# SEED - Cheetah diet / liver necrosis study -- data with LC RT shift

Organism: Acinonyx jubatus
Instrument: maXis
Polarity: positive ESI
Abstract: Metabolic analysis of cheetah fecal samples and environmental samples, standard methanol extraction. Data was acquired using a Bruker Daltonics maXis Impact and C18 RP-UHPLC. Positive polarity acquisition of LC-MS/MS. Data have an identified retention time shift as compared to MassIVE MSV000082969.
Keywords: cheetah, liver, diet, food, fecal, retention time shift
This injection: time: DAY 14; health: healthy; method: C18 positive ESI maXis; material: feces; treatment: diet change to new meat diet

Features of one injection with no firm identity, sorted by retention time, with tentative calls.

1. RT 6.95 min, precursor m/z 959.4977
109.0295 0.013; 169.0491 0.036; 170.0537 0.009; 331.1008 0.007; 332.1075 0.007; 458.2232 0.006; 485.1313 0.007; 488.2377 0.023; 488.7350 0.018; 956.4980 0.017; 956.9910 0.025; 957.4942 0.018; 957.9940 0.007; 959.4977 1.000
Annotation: Likely formula C49H76O17 ([M+Na]+, ion C49H76NaO17+). Likely class: Prenol lipids. Another ion of the same compound would help confirm this.
Peak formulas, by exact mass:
- 488.2377 C25H37NaO8+•
- 331.1008 C12H20NaO9+
- 169.0491 C8H9O4+
- 109.0295 C6H5O2+

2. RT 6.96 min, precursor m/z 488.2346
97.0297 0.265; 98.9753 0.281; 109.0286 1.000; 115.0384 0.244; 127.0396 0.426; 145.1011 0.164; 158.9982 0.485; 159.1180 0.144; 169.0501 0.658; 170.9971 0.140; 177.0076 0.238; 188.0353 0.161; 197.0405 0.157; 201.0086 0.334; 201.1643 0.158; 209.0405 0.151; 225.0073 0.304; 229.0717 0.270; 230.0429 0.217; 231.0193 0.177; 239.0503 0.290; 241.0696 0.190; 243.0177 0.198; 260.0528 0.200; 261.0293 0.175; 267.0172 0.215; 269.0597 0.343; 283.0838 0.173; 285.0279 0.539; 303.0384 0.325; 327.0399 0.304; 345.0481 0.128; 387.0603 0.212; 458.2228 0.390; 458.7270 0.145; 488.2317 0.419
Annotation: Fragments with one fitting formula: 169.0501 C8H9O4+, 145.1011 C11H13+, 127.0396 C6H7O3+, 109.0286 C6H5O2+. No confident formula. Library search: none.

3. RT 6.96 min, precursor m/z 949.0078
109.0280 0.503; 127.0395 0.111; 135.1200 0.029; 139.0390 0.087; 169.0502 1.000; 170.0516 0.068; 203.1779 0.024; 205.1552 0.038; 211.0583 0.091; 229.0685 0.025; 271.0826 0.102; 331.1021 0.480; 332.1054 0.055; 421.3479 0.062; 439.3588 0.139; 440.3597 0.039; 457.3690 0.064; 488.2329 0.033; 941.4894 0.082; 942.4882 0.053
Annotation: Fragments with one fitting formula: 169.0502 C8H9O4+, 139.0390 C7H7O3+, 127.0395 C6H7O3+. No confident formula. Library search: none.

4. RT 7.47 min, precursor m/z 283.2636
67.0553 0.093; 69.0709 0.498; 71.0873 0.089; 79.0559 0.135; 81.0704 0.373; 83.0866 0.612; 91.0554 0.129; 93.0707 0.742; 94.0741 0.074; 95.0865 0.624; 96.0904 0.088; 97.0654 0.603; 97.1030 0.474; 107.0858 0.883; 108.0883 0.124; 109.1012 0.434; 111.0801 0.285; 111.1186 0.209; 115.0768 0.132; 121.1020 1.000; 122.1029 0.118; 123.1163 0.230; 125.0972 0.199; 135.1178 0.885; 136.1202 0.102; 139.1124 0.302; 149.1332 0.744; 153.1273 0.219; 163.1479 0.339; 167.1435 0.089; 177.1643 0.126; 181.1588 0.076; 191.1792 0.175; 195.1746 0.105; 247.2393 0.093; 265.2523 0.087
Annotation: Likely formula C18H34O2 ([M+H]+, ion C18H35O2+). Likely class: Fatty Acyls.
Peak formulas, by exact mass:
- 265.2523 C18H33O+
- 195.1746 C13H23O+
- 181.1588 C12H21O+
- 167.1435 C11H19O+
- 153.1273 C10H17O+
- 149.1332 C11H17+
- 139.1124 C9H15O+
- 135.1178 C10H15+
- 125.0972 C8H13O+
- 123.1163 C9H15+
- 121.1020 C9H13+
- 111.0801 C7H11O+
- 109.1012 C8H13+
- 107.0858 C8H11+
- 97.0654 C6H9O+
- 95.0865 C7H11+
- 93.0707 C7H9+
- 91.0554 C7H7+
- 83.0866 C6H11+
- 81.0704 C6H9+
- 69.0709 C5H9+
- 67.0553 C5H7+

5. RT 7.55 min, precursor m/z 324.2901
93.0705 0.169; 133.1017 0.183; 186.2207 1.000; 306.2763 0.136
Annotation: Composition C20H38NO2+; not identified further.

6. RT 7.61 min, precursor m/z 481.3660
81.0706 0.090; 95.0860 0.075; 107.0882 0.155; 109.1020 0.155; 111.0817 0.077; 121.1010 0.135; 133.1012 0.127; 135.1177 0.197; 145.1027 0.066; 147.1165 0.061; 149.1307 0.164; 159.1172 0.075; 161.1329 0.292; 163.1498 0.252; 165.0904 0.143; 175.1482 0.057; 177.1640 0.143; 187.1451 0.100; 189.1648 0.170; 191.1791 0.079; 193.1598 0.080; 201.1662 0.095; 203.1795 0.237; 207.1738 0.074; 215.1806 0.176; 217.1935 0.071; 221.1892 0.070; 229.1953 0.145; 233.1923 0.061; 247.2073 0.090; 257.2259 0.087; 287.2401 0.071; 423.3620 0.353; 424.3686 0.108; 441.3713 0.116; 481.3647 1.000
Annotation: Likely formula C30H50O3 ([M+Na]+, ion C30H50NaO3+).
Peak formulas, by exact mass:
- 481.3647 C30H50NaO3+ precursor
- 424.3686 C28H49NaO+•
- 229.1953 C17H25+
- 215.1806 C16H23+
- 207.1738 C14H23O+
- 203.1795 C15H23+
- 193.1598 C13H21O+
- 191.1791 C14H23+
- 189.1648 C14H21+
- 177.1640 C13H21+
- 175.1482 C13H19+
- 161.1329 C12H17+
- 159.1172 C12H15+
- 147.1165 C11H15+
- 135.1177 C10H15+
- 133.1012 C10H13+
- 121.1010 C9H13+
- 111.0817 C7H11O+
- 109.1020 C8H13+
- 95.0860 C7H11+
- 81.0706 C6H9+

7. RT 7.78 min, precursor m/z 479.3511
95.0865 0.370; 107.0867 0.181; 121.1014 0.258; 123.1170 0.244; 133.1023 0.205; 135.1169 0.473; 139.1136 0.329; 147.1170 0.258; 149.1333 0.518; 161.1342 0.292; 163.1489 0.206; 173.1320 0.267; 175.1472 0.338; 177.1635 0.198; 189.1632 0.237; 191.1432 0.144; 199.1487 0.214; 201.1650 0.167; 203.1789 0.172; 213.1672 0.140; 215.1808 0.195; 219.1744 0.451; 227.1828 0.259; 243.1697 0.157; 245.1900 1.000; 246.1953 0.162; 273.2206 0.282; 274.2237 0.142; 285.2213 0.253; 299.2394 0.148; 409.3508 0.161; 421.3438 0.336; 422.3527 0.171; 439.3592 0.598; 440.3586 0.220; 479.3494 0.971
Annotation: Fragments with one fitting formula: 163.1489 C12H19+, 149.1333 C11H17+, 147.1170 C11H15+, 135.1169 C10H15+, 123.1170 C9H15+, 121.1014 C9H13+. Formula candidates: C32H47O3+ (score 0.23, explains 54%). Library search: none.

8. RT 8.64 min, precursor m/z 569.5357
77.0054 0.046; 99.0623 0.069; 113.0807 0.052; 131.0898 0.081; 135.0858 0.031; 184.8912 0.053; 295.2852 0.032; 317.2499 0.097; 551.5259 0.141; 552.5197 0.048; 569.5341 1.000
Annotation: Likely inorganic or metal-containing ion. A better scan would help confirm this.

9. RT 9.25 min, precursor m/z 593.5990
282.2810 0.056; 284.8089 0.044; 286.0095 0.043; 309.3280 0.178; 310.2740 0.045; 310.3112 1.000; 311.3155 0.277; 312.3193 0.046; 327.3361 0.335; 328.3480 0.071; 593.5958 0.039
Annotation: Ion formula probably C38H77N2O2+. The call may need more than this one scan.
Ranked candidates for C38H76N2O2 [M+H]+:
- CCCCCCCCCCCCCCCCCC(=O)NCCNC(=O)CCCCCCCCCCCCCCCCC (0.39)
- none of these (0.61)
Peak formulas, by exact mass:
- 593.5958 C38H77N2O2+ precursor
- 310.3112 C20H40NO+
- 310.2740 C19H36NO2+
- 309.3280 C20H41N2+

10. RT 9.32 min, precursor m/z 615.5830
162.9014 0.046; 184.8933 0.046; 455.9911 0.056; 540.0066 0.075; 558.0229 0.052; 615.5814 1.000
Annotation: Likely inorganic or metal-containing ion. A better scan would help confirm this.

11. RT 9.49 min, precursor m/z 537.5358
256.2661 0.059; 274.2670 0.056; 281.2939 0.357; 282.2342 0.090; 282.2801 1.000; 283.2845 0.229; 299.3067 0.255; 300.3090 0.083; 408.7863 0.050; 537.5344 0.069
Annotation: [M+H]+ of C34H68N2O2; a weak lead is N-[2-(hexadecanoylamino)ethyl]hexadecanamide, CCCCCCCCCCCCCCCC(=O)NCCNC(=O)CCCCCCCCCCCCCCC or something close to it. Likely class: Fatty Acyls.
Ranked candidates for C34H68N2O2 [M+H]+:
- N-[2-(hexadecanoylamino)ethyl]hexadecanamide, CCCCCCCCCCCCCCCC(=O)NCCNC(=O)CCCCCCCCCCCCCCC (0.68)
- none of these (0.32)
Peak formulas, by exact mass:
- 537.5344 C34H69N2O2+ precursor
- 299.3067 C18H39N2O+
- 282.2801 C18H36NO+

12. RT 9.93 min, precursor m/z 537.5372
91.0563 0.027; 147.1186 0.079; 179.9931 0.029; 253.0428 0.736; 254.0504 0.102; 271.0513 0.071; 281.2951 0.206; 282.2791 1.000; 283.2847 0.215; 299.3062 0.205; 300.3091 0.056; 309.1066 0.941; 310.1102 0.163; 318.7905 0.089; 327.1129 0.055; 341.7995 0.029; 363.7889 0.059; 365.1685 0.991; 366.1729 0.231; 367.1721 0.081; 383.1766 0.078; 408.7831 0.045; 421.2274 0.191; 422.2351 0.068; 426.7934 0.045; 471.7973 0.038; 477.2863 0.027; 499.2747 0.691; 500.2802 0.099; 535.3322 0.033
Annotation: Likely N-[2-(hexadecanoylamino)ethyl]hexadecanamide, CCCCCCCCCCCCCCCC(=O)NCCNC(=O)CCCCCCCCCCCCCCC or a close isomer (C34H68N2O2, [M+H]+). Some main peaks are unassigned, so the spectrum may be mixed.

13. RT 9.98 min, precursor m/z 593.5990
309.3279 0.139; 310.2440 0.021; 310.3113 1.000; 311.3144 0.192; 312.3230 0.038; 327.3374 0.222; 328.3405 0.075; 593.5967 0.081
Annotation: Likely CCCCCCCCCCCCCCCCCC(=O)NCCNC(=O)CCCCCCCCCCCCCCCCC or a close isomer (C38H76N2O2, [M+H]+). Likely class: Fatty Acyls.
Ranked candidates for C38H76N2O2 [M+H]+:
- CCCCCCCCCCCCCCCCCC(=O)NCCNC(=O)CCCCCCCCCCCCCCCCC (0.75)
- none of these (0.25)
Peak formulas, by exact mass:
- 593.5967 C38H77N2O2+ precursor
- 327.3374 C20H43N2O+
- 310.3113 C20H40NO+
- 309.3279 C20H41N2+

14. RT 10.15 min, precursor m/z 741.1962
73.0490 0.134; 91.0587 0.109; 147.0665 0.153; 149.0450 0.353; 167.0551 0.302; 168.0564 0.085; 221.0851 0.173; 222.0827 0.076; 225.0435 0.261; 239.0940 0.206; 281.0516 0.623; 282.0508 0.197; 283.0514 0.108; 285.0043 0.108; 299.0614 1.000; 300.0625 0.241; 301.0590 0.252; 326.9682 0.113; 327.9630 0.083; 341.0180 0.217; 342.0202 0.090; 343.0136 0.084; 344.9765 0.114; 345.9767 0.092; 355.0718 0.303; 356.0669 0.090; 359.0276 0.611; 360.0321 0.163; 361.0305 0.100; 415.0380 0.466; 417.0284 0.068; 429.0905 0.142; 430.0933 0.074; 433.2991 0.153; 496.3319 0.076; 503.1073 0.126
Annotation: Fragments with one fitting formula: 149.0450 C5H9O5+, 147.0665 C7H7N4+. No confident formula. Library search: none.

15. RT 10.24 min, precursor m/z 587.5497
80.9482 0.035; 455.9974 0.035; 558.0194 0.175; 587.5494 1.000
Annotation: Composition C36H72N2NaO2+; not identified further. Another ion of the same compound would help confirm this.

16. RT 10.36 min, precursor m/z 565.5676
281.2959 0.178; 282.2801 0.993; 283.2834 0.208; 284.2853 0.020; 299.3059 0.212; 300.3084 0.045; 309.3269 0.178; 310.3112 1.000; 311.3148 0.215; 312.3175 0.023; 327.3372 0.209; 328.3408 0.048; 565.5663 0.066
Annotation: Likely N-[2-(hexadecanoylamino)ethyl]octadecanamide, CCCCCCCCCCCCCCCCCC(=O)NCCNC(=O)CCCCCCCCCCCCCCC or a close isomer (C36H72N2O2, [M+H]+). Likely class: Fatty Acyls.
Ranked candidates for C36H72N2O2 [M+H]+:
- N-[2-(hexadecanoylamino)ethyl]octadecanamide, CCCCCCCCCCCCCCCCCC(=O)NCCNC(=O)CCCCCCCCCCCCCCC (0.73)
- none of these (0.27)
Peak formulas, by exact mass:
- 565.5663 C36H73N2O2+ precursor
- 327.3372 C20H43N2O+
- 310.3112 C20H40NO+
- 309.3269 C20H41N2+
- 299.3059 C18H39N2O+
- 282.2801 C18H36NO+
- 281.2959 C18H37N2+
